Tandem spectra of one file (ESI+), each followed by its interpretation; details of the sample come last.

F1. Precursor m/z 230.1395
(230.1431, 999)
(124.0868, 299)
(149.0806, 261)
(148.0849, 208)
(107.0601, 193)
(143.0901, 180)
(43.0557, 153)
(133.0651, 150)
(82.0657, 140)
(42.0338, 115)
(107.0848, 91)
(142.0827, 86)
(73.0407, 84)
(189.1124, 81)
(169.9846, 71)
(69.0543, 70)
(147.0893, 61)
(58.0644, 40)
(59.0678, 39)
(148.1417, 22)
By mass alone: 107.0848 C8H11+, 107.0601 C6H7N2+, 82.0657 C5H8N+, 58.0644 C3H8N+, 42.0338 C2H4N+. RT 23.2 min.

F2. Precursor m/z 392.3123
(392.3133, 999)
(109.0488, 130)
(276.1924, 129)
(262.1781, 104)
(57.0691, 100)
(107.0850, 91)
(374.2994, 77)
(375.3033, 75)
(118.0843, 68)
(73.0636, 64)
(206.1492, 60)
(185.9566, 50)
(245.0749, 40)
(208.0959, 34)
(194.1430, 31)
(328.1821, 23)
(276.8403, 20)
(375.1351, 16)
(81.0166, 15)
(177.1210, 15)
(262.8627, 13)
Tentative formulas, best first: C19H42N3O5+ (score 0.53, explains 58%). The first would be C19H41N3O5 as [M+H]+. If C19H42N3O5+: main product ions: 374.2994 C19H40N3O4+, 276.1924 C12H26N3O4+, 208.0959 C11H14NO3+, 206.1492 C8H20N3O3+, 109.0488 C3H9O4+, 107.0850 C8H11+, 57.0691 C4H9+. RT 23.4 min.

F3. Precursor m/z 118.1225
(59.0735, 999)
(58.0657, 606) = C3H8N+
(44.0503, 351) = C2H6N+
(118.1227, 201) = C6H16NO+ (precursor)
(72.0804, 200) = C4H10N+
(55.0549, 159) = C4H7+
(100.1110, 132) = C6H14N+
(45.0342, 90) = C2H5O+
(74.0976, 68)
(70.0651, 51) = C4H8N+
Likely N,N-Diethylethanolamine, CCN(CC)CCO (C6H15NO, [M+H]+). (p = 0.79). RT 23.5 min.
Possible structures for C6H15NO [M+H]+ (probability): 0.79 N,N-Diethylethanolamine, CCN(CC)CCO; 0.21 other

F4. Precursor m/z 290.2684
(242.2461, 999) = C15H32NO+
(290.2680, 508) = C16H36NO3+ (precursor)
(58.0644, 284) = C3H8N+
(272.2569, 199) = C16H34NO2+
(88.0757, 198) = C4H10NO+
(122.0779, 138)
(56.0485, 125) = C3H6N+
(74.0599, 113) = C3H8NO+
(107.0905, 103)
(118.0888, 91)
(83.0578, 74)
(148.0867, 55)
(72.0828, 42)
Tentatively N,N-bis(2-hydroxyethyl)dodecan-1-amine oxide, CCCCCCCCCCCC[N+]([O-])(CCO)CCO or a related isomer (C16H35NO3, [M+H]+). (p = 0.61). RT 23.6 min.
Possible structures for C16H35NO3 [M+H]+ (probability): 0.61 N,N-bis(2-hydroxyethyl)dodecan-1-amine oxide, CCCCCCCCCCCC[N+]([O-])(CCO)CCO; 0.39 other

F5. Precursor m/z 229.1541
(229.1542, 999) = C11H21N2O3+ (precursor)
(142.0862, 451) = C7H12NO2+
(70.0652, 283) = C4H8N+
(124.0760, 98) = C7H10NO+
(58.0642, 79) = C3H8N+
(114.0544, 78) = C5H8NO2+
(68.0587, 71)
(97.0651, 45) = C6H9O+
(116.0697, 31) = C5H10NO2+
(98.0608, 26) = C5H8NO+
(60.0809, 26) = C3H10N+
[M]+ of C11H21N2O3; best candidate, uncertain: Tmap, CC(C(=O)N1CCCC1C(=O)[O-])[N+](C)(C)C. (p = 0.69). RT 23.7 min.
Possible structures for C11H20N2O3 [M]+ (probability): 0.69 Tmap, CC(C(=O)N1CCCC1C(=O)[O-])[N+](C)(C)C; 0.31 other

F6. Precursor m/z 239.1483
(45.0337, 999) = C2H5O+
(89.0593, 501) = C4H9O2+ from *CCOCCO
(120.9805, 114)
(43.0553, 88) = C3H7+
Likely pentaethylene glycol, OCCOCCOCCOCCOCCO (C10H22O6, [M+H]+). (p = 0.76). RT 23.7 min.
Possible structures for C10H22O6 [M+H]+ (probability): 0.76 pentaethylene glycol, OCCOCCOCCOCCOCCO; 0.24 other

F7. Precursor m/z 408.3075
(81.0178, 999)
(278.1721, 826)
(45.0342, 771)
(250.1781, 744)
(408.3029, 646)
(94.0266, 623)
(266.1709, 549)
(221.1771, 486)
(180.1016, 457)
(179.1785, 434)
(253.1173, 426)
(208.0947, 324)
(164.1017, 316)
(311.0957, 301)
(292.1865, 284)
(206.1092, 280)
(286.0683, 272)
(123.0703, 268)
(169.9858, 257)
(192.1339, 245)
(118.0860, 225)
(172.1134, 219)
By mass alone: 118.0860 C5H12NO2+, 45.0342 C2H5O+. RT 23.7 min.

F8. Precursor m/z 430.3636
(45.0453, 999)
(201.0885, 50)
Tentative formulas, best first: C23H48N3O4+ (score 0.12, explains 45%). RT 23.8 min.

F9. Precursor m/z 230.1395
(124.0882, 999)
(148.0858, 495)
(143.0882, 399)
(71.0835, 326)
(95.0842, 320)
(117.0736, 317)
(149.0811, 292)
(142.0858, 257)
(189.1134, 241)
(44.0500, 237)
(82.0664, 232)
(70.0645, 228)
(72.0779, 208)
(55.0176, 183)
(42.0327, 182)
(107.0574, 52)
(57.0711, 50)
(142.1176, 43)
By mass alone: 70.0645 C4H8N+, 55.0176 C3H3O+, 44.0500 C2H6N+, 42.0327 C2H4N+. RT 23.8 min.

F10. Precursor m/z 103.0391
(43.0179, 999) = C2H3O+
(58.0667, 343)
(77.0395, 275)
(57.0347, 223)
(85.0822, 140)
(42.0338, 55)
[M+H]+ of C4H6O3; best candidate, uncertain: Acetoacetic acid, CC(=O)CC(=O)O. A better scan would help confirm this. (p = 0.57). RT 24.0 min.
Possible structures for C4H6O3 [M+H]+ (probability): 0.57 Acetoacetic acid, CC(=O)CC(=O)O; 0.43 other

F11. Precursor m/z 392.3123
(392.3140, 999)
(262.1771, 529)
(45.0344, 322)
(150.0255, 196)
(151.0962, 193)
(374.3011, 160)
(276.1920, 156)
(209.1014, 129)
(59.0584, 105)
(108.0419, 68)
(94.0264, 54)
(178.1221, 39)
Losses from the precursor: H2O to 374.3011. By mass alone: 45.0344 C2H5O+. RT 24.1 min.

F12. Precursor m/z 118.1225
(72.0812, 999) = C4H10N+
(55.0546, 803) = C4H7+
(59.0736, 441)
(58.0653, 243) = C3H8N+
(44.0498, 101) = C2H6N+
(118.1224, 78) = C6H16NO+ (precursor)
(57.0575, 72)
Likely N,N-Diethylethanolamine, CCN(CC)CCO (C6H15NO, [M+H]+). (p = 0.76). RT 24.1 min.
Possible structures for C6H15NO [M+H]+ (probability): 0.76 N,N-Diethylethanolamine, CCN(CC)CCO; 0.24 other

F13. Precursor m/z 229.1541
(229.1534, 999) = C11H21N2O3+ (precursor)
(142.0862, 556) = C7H12NO2+
(60.0810, 247) = C3H10N+
(70.0647, 217) = C4H8N+
(124.0860, 70)
(58.0670, 66)
(126.0910, 42) = C7H12NO+
(114.0541, 42) = C5H8NO2+
(69.0693, 35) = C5H9+
(55.0164, 34)
(170.0806, 33) = C8H12NO3+
(96.0799, 30) = C6H10N+
(116.0695, 29) = C5H10NO2+
(71.0688, 28)
(212.1975, 26)
(97.0997, 23)
(68.0496, 22) = C4H6N+
[M]+ of C11H21N2O3; best candidate, uncertain: Tmap, CC(C(=O)N1CCCC1C(=O)[O-])[N+](C)(C)C. (p = 0.68). RT 24.3 min.
Possible structures for C11H20N2O3 [M]+ (probability): 0.68 Tmap, CC(C(=O)N1CCCC1C(=O)[O-])[N+](C)(C)C; 0.32 other

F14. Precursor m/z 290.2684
(290.2688, 999) = C16H36NO3+ (precursor)
(242.2478, 878) = C15H32NO+
(122.0810, 208) = C4H12NO3+
(56.0503, 202) = C3H6N+
(58.0657, 110) = C3H8N+
(57.0694, 103) = C4H9+
(88.0773, 94)
(74.0599, 93) = C3H8NO+
(44.0495, 93) = C2H6N+
(71.0853, 70) = C5H11+
(243.2549, 65)
(85.0268, 49)
(85.1010, 49) = C6H13+
(118.0875, 46)
(272.2615, 39)
(84.0778, 36)
Tentatively N,N-bis(2-hydroxyethyl)dodecan-1-amine oxide, CCCCCCCCCCCC[N+]([O-])(CCO)CCO or a related isomer (C16H35NO3, [M+H]+). (p = 0.51). RT 24.7 min.
Possible structures for C16H35NO3 [M+H]+ (probability): 0.31 N,N-bis(2-hydroxyethyl)dodecan-1-amine oxide, CCCCCCCCCCCC[N+]([O-])(CCO)CCO; 0.69 other

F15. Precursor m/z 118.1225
(59.0736, 999)
(58.0653, 666) = C3H8N+
(72.0811, 234) = C4H10N+
(44.0499, 202) = C2H6N+
(118.1222, 162) = C6H16NO+ (precursor)
(100.1121, 150) = C6H14N+
(74.0968, 119) = C4H12N+
(45.0337, 60) = C2H5O+
(46.0659, 45) = C2H8N+
Likely N,N-Diethylethanolamine, CCN(CC)CCO (C6H15NO, [M+H]+). (p = 0.80). RT 24.7 min.
Possible structures for C6H15NO [M+H]+ (probability): 0.80 N,N-Diethylethanolamine, CCN(CC)CCO; 0.20 other

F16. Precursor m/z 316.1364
(316.1375, 999) = C12H23NNaO7+ (precursor)
(196.0944, 510) = C8H15NNaO3+
(154.0829, 483) = C6H13NNaO2+
(143.0315, 430) = C4H8NaO4+
(298.1238, 235)
(83.0098, 210) = C2H4NaO2+
(57.0697, 158) = C4H9+
(218.1122, 156)
(118.9961, 149)
(92.0706, 128) = C3H10NO2+
(106.0853, 117) = C4H12NO2+
(215.1357, 112)
(287.1619, 109)
(95.0849, 104) = C7H11+
(168.0628, 103) = C6H11NNaO3+
(284.1008, 89)
(272.1437, 87)
(108.0784, 84) = C5H11NNa+
(254.1387, 81)
(116.0700, 80) = C5H10NO2+
(137.0207, 79) = C5H6NaO3+
(114.0666, 73)
Best ion formula, uncertain: C12H23NNaO7+. (p = 0.81). RT 24.9 min.

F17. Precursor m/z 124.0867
(124.0871, 999) = C6H10N3+ (precursor)
(42.0341, 892) = C2H4N+
(83.0611, 536) = C4H7N2+
(78.0420, 242)
(96.0512, 157)
(67.0553, 46)
(66.0353, 44)
(95.0466, 42)
Composition C6H10N3+; not identified further. A better scan would help confirm this. (p = 0.96). RT 25.1 min.

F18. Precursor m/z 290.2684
(290.2678, 999) = C16H36NO3+ (precursor)
(242.2463, 597) = C15H32NO+
(122.0806, 161) = C4H12NO3+
(74.0606, 156) = C3H8NO+
(88.0752, 147) = C4H10NO+
(118.0850, 124)
(86.0602, 85) = C4H8NO+
(71.0853, 77) = C5H11+
(58.0654, 66) = C3H8N+
(228.2331, 62) = C14H30NO+
(85.0984, 48)
(57.0688, 40) = C4H9+
(56.0509, 38)
(78.0537, 31)
(261.0937, 29)
(129.0560, 26)
Tentatively N,N-bis(2-hydroxyethyl)dodecan-1-amine oxide, CCCCCCCCCCCC[N+]([O-])(CCO)CCO or a related isomer (C16H35NO3, [M+H]+). (p = 0.51). RT 25.2 min.
Possible structures for C16H35NO3 [M+H]+ (probability): 0.30 N,N-bis(2-hydroxyethyl)dodecan-1-amine oxide, CCCCCCCCCCCC[N+]([O-])(CCO)CCO; 0.70 other

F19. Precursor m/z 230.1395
(230.1388, 999) = C12H16N5+ (precursor)
(124.0867, 420) = C6H10N3+
(107.0587, 237)
(98.0953, 206) = C6H12N+
(42.0340, 190) = C2H4N+
(86.0957, 166) = C5H12N+
(148.0869, 104) = C8H10N3+
(72.0430, 81)
(140.0707, 79)
(128.1079, 77)
(170.0948, 76)
(44.0492, 68) = C2H6N+
(189.1114, 64)
(72.0806, 62) = C4H10N+
(62.0599, 61)
(66.0344, 61) = C4H4N+
(172.0900, 49)
(71.0835, 39)
(143.0893, 38)
(112.0360, 37)
(82.0647, 29) = C5H8N+
(121.1009, 25) = C9H13+
Composition C12H16N5+; not identified further. A better scan would help confirm this. (p = 0.92). RT 25.3 min.

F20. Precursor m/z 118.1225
(59.0732, 999)
(58.0653, 845) = C3H8N+
(72.0805, 147) = C4H10N+
(44.0499, 146) = C2H6N+
(118.1216, 141) = C6H16NO+ (precursor)
(100.1126, 127) = C6H14N+
(74.0970, 113) = C4H12N+
(45.0342, 110) = C2H5O+
Likely N,N-Diethylethanolamine, CCN(CC)CCO (C6H15NO, [M+H]+). (p = 0.80). RT 25.3 min.
Possible structures for C6H15NO [M+H]+ (probability): 0.80 N,N-Diethylethanolamine, CCN(CC)CCO; 0.20 other

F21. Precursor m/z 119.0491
(91.0540, 999) = C7H7+
(65.0388, 560) = C5H5+
(59.0696, 154)
(60.0760, 109)
(119.0463, 97)
(44.0504, 83)
(90.0453, 72)
Composition C8H7O+; not identified further. (p = 0.99). RT 25.3 min.
Possible structures (probability): 0.30 Phenylacetic acid, O=C(O)Cc1ccccc1 as [M+H-H2O]+; 0.14 Benzofuran, c1ccc2occc2c1 as [M+H]+; 0.56 other

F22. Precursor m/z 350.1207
(350.1209, 999) = C15H21NNaO7+ (precursor)
(230.0775, 938) = C11H13NNaO3+
(45.0444, 416)
(288.1204, 389) = C14H19NNaO4+
(116.9932, 357)
(202.0668, 309)
(305.2751, 289)
(107.0869, 257)
(306.1323, 254) = C14H21NNaO5+
(171.0264, 249) = C5H8NaO5+
(188.0696, 244) = C11H10NO2+
(133.0863, 216) = C6H13O3+
(143.0295, 214)
(314.0964, 213)
(260.0904, 205)
(45.0323, 181)
(201.0596, 134)
(231.0819, 127)
(270.1116, 113) = C14H17NNaO3+
(207.0700, 98)
(238.1404, 92)
(251.1870, 78)
Likely O=CC(NC(Cc1ccccc1)C(=O)O)C(O)C(O)C(O)CO (C15H21NO7, [M+Na]+). (p = 0.70). RT 25.4 min.
Possible structures for C15H21NO7 [M+Na]+ (probability): 0.70 O=CC(NC(Cc1ccccc1)C(=O)O)C(O)C(O)C(O)CO; 0.30 other

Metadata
Organism or sample type: Homo sapiens
Acquired on: 6545 Q-TOF LC/MS
Dose: 15 uL injection
Dataset: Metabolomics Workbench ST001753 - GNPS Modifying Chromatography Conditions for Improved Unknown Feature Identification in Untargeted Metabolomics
Keywords: GNPS
Repository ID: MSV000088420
